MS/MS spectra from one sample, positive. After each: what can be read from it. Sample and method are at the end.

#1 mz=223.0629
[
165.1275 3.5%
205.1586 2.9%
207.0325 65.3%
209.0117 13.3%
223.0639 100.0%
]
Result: Likely siloxane background ion. (p = 0.95). Retention 8.2 min.

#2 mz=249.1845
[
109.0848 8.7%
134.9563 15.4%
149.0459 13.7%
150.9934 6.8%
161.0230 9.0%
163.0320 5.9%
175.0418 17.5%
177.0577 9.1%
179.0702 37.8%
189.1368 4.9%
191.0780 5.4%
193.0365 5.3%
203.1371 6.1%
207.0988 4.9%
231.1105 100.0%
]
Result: The ion is C16H25O2+. A better scan would help confirm this. Some main peaks are unassigned, so the spectrum may be mixed. Retention 9.7 min.

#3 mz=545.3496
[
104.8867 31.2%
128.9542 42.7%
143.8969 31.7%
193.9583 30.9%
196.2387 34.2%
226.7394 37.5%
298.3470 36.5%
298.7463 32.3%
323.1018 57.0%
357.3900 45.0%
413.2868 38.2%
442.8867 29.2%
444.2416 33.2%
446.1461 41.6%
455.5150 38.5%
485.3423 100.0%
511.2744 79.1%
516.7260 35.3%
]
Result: Best ion formula, uncertain: C31H50N2O4P+. Another ion of the same compound would help confirm this. Retention 9.2 min.

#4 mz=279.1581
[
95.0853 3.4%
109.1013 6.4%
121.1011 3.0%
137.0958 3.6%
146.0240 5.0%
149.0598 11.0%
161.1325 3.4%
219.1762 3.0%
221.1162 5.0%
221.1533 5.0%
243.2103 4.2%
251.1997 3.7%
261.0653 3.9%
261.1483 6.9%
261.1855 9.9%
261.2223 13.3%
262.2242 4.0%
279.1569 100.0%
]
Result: The ion is C16H23O4+. (p = 0.91). Retention 6.4 min.
Assigned peaks: 95.0853 = C7H11+ | 109.1013 = C8H13+ | 121.1011 = C9H13+ | 137.0958 = C9H13O+ | 149.0598 = C9H9O2+ | 161.1325 = C12H17+ | 221.1162 = C13H17O3+ | 221.1533 = C14H21O2+ | 261.1483 = C16H21O3+ | 279.1569 = C16H23O4+ (precursor)
Structure candidates for C16H22O4 [M+H]+, most likely first: 1-Heptyl-6,8-dihydroxyisochroman-3-one, CCCCCCCC1OC(=O)Cc2cc(O)cc(O)c21 (10%) | something else (90%)

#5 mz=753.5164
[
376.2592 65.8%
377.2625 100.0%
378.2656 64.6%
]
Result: The ion at 377.2625 would be the monomer if this is a proton-bound dimer. Ranked ion formulas (unconfirmed): C41H74N2O8P+, score 0.10. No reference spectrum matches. Retention 7.7 min.

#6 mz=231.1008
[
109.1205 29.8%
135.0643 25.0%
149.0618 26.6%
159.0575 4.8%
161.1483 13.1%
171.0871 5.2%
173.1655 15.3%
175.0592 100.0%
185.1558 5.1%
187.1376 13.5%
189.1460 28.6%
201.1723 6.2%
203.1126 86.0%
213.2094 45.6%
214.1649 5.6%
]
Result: The ion is C14H15O3+. A better scan would help confirm this. Some main peaks are unassigned, so the spectrum may be mixed. Retention 7.5 min.

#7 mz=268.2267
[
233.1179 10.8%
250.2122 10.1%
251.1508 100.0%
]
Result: The ion is C16H30NO2+. A better scan would help confirm this. Some main peaks are unassigned, so the spectrum may be mixed. Retention 9.6 min.

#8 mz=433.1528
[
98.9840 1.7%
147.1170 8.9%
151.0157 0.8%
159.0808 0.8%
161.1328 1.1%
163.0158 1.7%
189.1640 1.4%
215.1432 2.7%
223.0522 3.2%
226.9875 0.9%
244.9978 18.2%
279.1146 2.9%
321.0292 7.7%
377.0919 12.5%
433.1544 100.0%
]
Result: Losses from the precursor: C4H8 to 377.0919. Fragments with one fitting formula: 161.1328 C12H17+, 147.1170 C11H15+. Ranked ion formulas (unconfirmed): C19H31O7P2+, score 0.41; C24H27NaO4P+, score 0.10. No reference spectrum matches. Retention 9.6 min.

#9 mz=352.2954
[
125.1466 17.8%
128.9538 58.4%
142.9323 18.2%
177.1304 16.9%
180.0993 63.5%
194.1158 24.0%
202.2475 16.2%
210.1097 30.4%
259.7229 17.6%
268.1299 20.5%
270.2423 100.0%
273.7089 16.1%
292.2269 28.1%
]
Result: Best ion formula, uncertain: C20H38N3O2+. A better scan would help confirm this. Retention 8.7 min.

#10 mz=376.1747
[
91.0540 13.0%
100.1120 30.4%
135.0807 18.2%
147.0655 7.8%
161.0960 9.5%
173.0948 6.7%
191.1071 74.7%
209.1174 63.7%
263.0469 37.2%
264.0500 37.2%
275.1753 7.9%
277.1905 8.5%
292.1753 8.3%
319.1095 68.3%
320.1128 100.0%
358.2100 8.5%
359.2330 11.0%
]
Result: Best ion formula, uncertain: C20H26NO6+. A better scan would help confirm this. (p = 0.80). Retention 6.1 min.
Assigned peaks: 91.0540 = C7H7+ | 135.0807 = C9H11O+ | 147.0655 = C6H11O4+ | 161.0960 = C11H13O+ | 191.1071 = C12H15O2+ | 209.1174 = C12H17O3+ | 264.0500 = C12H10NO6+ | 320.1128 = C16H18NO6+

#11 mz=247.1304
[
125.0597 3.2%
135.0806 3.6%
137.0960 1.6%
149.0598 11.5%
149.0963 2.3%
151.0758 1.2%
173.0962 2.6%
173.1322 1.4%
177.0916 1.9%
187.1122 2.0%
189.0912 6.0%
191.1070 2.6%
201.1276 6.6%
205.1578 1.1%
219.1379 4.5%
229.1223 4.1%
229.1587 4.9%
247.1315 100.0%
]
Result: Fragments with one fitting formula: 149.0963 C10H13O+, 135.0806 C9H11O+. No confident formula. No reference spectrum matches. Retention 6.2 min.

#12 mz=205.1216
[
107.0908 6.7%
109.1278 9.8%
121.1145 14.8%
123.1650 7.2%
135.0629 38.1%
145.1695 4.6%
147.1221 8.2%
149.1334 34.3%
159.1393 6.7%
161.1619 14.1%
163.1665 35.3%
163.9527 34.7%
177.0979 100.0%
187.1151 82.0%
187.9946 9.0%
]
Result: Ion C13H17O2+, likely [M+H]+ of C13H16O2; structure open. Some main peaks are unassigned, so the spectrum may be mixed. Retention 8.0 min.

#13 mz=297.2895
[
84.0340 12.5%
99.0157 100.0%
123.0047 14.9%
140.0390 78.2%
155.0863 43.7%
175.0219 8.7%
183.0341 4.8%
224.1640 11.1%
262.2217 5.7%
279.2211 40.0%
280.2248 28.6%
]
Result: The ion is C18H37N2O+. A better scan would help confirm this. Some main peaks are unassigned, so the spectrum may be mixed. Retention 9.4 min.

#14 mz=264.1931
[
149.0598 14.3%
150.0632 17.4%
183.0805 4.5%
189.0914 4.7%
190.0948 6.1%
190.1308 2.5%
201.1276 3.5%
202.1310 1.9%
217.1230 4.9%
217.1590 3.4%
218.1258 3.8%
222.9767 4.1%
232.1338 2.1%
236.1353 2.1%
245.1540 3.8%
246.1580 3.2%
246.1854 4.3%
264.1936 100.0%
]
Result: No confident formula. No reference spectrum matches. Retention 7.0 min.

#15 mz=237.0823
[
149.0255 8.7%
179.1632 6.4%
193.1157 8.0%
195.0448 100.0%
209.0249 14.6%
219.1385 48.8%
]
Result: Likely calcium adduct ion: CaC8H21O3S+. A better scan would help confirm this. (p = 0.70). Retention 7.9 min.

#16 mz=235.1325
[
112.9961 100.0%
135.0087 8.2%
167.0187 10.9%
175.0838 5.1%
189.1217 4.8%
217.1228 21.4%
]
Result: Best ion formula, uncertain: C14H19O3+. Some main peaks are unassigned, so the spectrum may be mixed. Retention 6.8 min.

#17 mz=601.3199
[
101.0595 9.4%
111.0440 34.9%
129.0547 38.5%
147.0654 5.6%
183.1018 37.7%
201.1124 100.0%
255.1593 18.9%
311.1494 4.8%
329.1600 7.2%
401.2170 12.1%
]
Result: [M+H]+ of C30H48O12, probably (AA-BD)3 cyclic, O=C1CCCCC(=O)OCCCCOC(=O)CCCCC(=O)OCCCCOC(=O)CCCCC(=O)OCCCCO1. Class: Carboxylic acids and derivatives. (p = 0.81). Retention 8.8 min.
Assigned peaks: 101.0595 = C5H9O2+ | 111.0440 = C6H7O2+ | 129.0547 = C6H9O3+ | 147.0654 = C6H11O4+ | 183.1018 = C10H15O3+ | 201.1124 = C10H17O4+ | 255.1593 = C14H23O4+ | 311.1494 = C16H23O6+ | 329.1600 = C16H25O7+ | 401.2170 = C20H33O8+
Structure candidates for C30H48O12 [M+H]+, most likely first: (AA-BD)3 cyclic, O=C1CCCCC(=O)OCCCCOC(=O)CCCCC(=O)OCCCCOC(=O)CCCCC(=O)OCCCCO1 (81%) | something else (19%)

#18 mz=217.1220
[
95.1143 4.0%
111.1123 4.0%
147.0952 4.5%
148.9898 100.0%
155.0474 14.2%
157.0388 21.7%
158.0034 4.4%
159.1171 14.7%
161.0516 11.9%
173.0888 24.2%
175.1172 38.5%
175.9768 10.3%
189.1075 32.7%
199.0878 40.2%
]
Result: The ion is C14H17O2+. A better scan would help confirm this. Some main peaks are unassigned, so the spectrum may be mixed. Retention 6.4 min.

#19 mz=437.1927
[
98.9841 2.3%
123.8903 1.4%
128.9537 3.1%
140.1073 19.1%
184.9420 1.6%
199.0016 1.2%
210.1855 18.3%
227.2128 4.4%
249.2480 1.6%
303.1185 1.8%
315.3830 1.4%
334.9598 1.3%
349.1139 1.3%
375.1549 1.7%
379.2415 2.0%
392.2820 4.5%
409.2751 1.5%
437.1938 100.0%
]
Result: Best ion formula, uncertain: C24H30NaO6+. A better scan would help confirm this. Retention 9.1 min.

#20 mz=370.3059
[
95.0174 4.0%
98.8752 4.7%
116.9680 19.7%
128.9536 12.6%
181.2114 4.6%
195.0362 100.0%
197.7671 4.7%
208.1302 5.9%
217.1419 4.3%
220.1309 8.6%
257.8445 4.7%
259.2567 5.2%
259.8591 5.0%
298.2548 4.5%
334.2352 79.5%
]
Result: Best ion formula, uncertain: C20H40N3O3+. A better scan would help confirm this. Some main peaks are unassigned, so the spectrum may be mixed. Retention 8.6 min.

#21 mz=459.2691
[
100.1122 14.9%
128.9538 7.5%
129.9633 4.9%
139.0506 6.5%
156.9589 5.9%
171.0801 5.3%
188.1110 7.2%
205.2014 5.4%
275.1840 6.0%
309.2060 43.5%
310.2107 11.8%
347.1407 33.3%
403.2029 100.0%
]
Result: Fragments with one fitting formula: 139.0506 C6H7N2O2+, 100.1122 C6H14N+. No confident formula. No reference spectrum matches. Retention 7.1 min.

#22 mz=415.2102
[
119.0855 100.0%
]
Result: Best ion formula, uncertain: C24H31O6+. (p = 0.81). Retention 8.4 min.
Assigned peaks: 119.0855 = C9H11+
Structure candidates for C24H30O6 [M+H]+, most likely first: CCc1ccc(C2OC3COC(c4ccc(CC)cc4)OC3C(C(O)CO)O2)cc1 (30%) | Dimethyldibenzylidene sorbitol, Cc1ccc(C2OC3COC(c4ccc(C)c(C)c4)OC3C(C(O)CO)O2)cc1C (13%) | something else (57%)

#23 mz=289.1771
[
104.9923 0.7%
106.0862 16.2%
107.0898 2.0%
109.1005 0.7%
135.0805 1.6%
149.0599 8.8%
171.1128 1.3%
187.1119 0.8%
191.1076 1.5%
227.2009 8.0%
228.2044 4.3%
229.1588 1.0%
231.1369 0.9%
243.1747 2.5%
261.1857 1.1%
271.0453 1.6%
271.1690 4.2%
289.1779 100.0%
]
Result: Best ion formula, uncertain: C16H26NaO3+. Another ion of the same compound would help confirm this. Retention 9.5 min.

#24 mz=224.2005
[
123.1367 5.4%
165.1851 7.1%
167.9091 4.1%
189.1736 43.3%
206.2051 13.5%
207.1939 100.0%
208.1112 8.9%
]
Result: The ion is C14H26NO+. A better scan would help confirm this. Some main peaks are unassigned, so the spectrum may be mixed. Retention 7.0 min.

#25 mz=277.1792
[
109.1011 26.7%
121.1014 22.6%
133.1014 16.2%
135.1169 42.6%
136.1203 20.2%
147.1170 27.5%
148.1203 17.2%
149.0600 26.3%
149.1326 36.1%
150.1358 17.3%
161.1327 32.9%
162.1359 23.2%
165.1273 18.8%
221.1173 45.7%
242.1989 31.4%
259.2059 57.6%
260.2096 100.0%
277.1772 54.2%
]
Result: Ion C17H25O3+, likely [M+H]+ of C17H24O3; structure open. (p = 0.74). Retention 8.9 min.
Assigned peaks: 109.1011 = C8H13+ | 121.1014 = C9H13+ | 133.1014 = C10H13+ | 135.1169 = C10H15+ | 147.1170 = C11H15+ | 149.0600 = C9H9O2+ | 149.1326 = C11H17+ | 161.1327 = C12H17+ | 165.1273 = C11H17O+ | 221.1173 = C13H17O3+ | 277.1772 = C17H25O3+ (precursor)

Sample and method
Organism: Homo sapiens
Acquired on: LTQ Orbitrap Velos
Preparation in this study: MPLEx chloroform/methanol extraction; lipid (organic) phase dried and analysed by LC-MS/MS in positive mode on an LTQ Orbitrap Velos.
Method: lipidomics, positive mode
Treatment: MERS-CoV expressing RFP infection
Material: Calu-3 2B4 cells
Time: 12 hours
Study: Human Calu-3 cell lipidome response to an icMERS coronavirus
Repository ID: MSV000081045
